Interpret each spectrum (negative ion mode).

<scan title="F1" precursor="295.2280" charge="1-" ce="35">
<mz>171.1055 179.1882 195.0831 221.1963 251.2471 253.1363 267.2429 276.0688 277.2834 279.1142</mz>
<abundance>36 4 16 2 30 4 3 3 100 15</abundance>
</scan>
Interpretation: Best ion formula, uncertain: C18H31O3-. Much of the strong signal is not assigned to this ion. Retention time: 88.3 min.

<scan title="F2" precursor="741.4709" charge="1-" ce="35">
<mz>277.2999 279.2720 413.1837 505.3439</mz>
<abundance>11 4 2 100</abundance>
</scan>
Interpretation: Formula candidates: C40H70O10P- (51% of fragment height). The first would be C40H71O10P as [M-H]-. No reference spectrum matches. Retention time: 88.4 min.

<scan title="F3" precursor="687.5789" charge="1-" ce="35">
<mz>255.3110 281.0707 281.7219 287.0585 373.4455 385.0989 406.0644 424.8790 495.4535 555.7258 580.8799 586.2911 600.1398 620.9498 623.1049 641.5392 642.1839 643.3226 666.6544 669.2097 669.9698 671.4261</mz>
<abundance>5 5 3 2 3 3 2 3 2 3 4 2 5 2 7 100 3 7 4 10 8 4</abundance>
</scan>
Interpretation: Neutral losses: C2H6O to 641.5392. Formula candidates: C40H79O8- (21% of fragment height). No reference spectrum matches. Retention time: 88.4 min.

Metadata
Mass spectrometer: LTQ-FT (Thermo Fisher Scientific)
Run details: a blank or control run
Dataset: LC-MS analysis of parsley
